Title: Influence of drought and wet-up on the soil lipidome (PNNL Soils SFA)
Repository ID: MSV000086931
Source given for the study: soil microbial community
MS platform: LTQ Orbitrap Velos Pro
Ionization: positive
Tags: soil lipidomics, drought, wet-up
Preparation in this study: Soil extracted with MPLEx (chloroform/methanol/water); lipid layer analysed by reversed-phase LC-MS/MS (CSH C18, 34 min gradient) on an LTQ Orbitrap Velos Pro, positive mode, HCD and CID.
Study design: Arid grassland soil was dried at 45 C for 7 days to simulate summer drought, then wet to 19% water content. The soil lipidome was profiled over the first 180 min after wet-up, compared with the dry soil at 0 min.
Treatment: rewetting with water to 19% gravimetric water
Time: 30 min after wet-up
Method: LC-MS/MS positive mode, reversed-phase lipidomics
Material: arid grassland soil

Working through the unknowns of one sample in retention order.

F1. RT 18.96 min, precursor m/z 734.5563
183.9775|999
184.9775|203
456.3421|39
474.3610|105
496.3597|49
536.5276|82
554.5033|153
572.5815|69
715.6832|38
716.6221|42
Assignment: Tentative composition C43H76NO8+. A better scan would help confirm this. Some main peaks are unassigned, so the spectrum may be mixed.

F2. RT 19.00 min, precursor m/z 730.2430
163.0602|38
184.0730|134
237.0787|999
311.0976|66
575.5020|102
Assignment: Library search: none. Tentative formulas, best first: C34H40N3O15+ 0.14.

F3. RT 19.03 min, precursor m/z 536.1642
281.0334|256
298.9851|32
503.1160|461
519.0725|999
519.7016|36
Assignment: Likely siloxane background ion. A better scan would help confirm this. (p = 0.93)

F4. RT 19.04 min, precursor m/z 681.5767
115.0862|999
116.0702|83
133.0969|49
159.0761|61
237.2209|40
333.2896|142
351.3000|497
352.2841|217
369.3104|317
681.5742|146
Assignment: [M+H]+ of C40H76N2O6; a weak lead is CCCCCCCCCCCCCC(CC(=O)NC(CCCN)C(=O)O)OC(=O)CC(O)CCCCCCCC1CC1CCCCCC or something close to it. Class: Carboxylic acids and derivatives. (p = 0.52).
Peak assignments: m/z 115.0862 C5H11N2O+ | m/z 116.0702 C5H10NO2+ | m/z 133.0969 C5H13N2O2+ | m/z 159.0761 C6H11N2O3+ | m/z 333.2896 C21H37N2O+ | m/z 351.3000 C21H39N2O2+ | m/z 352.2841 C21H38NO3+ | m/z 369.3104 C21H41N2O3+ | m/z 681.5742 C40H77N2O6+ precursor
Possible structures for C40H76N2O6 [M+H]+ (probability): CCCCCCCCCCCCCC(CC(=O)NC(CCCN)C(=O)O)OC(=O)CC(O)CCCCCCCC1CC1CCCCCC (0.34) | CCCCCCCCCCCCCC(CC(=O)NC(CCCN)C(=O)O)OC(=O)C(O)CCCCCCCCC1CC1CCCCCC (0.23) | none of these (0.43)

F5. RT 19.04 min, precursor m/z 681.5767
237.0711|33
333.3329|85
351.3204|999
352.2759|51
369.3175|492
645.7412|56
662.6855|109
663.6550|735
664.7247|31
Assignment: Composition C40H77N2O6+; not identified further. A better scan would help confirm this. Some main peaks are unassigned, so the spectrum may be mixed.

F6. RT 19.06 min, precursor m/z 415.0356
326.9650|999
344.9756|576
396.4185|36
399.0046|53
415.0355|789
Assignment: Likely inorganic or metal-containing ion. (p = 0.80)

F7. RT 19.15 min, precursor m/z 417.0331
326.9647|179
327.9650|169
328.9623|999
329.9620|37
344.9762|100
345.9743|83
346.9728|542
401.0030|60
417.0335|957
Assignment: Likely inorganic or metal-containing ion. (p = 0.80)

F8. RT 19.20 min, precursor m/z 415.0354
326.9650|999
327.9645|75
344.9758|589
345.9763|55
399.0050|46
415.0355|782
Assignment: Likely inorganic or metal-containing ion. (p = 0.80)

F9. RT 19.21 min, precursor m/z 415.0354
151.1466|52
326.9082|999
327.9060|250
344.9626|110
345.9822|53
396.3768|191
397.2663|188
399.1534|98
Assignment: Likely inorganic or metal-containing ion. A better scan would help confirm this. (p = 0.78)

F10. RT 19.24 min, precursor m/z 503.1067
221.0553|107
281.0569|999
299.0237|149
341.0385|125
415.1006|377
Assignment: Likely siloxane background ion. A better scan would help confirm this. (p = 0.93)

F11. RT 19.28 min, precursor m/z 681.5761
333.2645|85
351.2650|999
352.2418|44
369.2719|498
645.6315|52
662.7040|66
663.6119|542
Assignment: Composition C40H77N2O6+; not identified further. A better scan would help confirm this.

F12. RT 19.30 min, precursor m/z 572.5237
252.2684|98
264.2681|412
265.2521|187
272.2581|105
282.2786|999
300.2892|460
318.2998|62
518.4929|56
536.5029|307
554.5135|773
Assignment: A weak lead: Cer 34:0;O4, C34H69NO5, [M+H]+. (p = 0.56).
Peak assignments: m/z 252.2684 C17H34N+ | m/z 264.2681 C18H34N+ | m/z 265.2521 C18H33O+ | m/z 272.2581 C16H34NO2+ | m/z 282.2786 C18H36NO+ | m/z 300.2892 C18H38NO2+ | m/z 318.2998 C18H40NO3+ | m/z 518.4929 C34H64NO2+ (loss of 3 H2O) | m/z 536.5029 C34H66NO3+ (loss of 2 H2O) | m/z 554.5135 C34H68NO4+ (loss of H2O)

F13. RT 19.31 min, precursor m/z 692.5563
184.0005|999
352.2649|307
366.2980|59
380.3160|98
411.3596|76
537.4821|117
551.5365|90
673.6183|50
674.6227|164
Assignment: A weak lead: PE O-33:0, C38H78NO7P, [M+H]+. (p = 0.57).
Peak assignments: m/z 184.0005 C3H7NO6P+ | m/z 366.2980 C22H40NO3+ | m/z 380.3160 C23H42NO3+ | m/z 551.5365 C36H71O3+

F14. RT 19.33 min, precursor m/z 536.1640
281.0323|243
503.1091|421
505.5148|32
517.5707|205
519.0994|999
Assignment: Likely siloxane background ion. A better scan would help confirm this. (p = 0.93)

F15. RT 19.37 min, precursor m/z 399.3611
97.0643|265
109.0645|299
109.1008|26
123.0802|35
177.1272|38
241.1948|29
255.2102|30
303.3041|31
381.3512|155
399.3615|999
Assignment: [M+H]+ of C28H46O; best candidate, uncertain: campest-4-en-3-one, CC(C)C(C)CCC(C)C1CCC2C3CCC4=CC(=O)CCC4(C)C3CCC12C. Class: Steroids and steroid derivatives. (p = 0.67).
Peak assignments: m/z 97.0643 C6H9O+ | m/z 109.0645 C7H9O+ | m/z 109.1008 C8H13+ | m/z 123.0802 C8H11O+ | m/z 177.1272 C12H17O+ | m/z 241.1948 C18H25+ | m/z 255.2102 C19H27+ | m/z 303.3041 C22H39+ (loss of C6H8O) | m/z 381.3512 C28H45+ (loss of H2O) | m/z 399.3615 C28H47O+ precursor
Possible structures for C28H46O [M+H]+ (probability): campest-4-en-3-one, CC(C)C(C)CCC(C)C1CCC2C3CCC4=CC(=O)CCC4(C)C3CCC12C (0.67) | CCC(C)CCCC(C)C1CCC2C3CCC4=CC(=O)CCC4(C)C3CCC12C (0.03) | none of these (0.30)
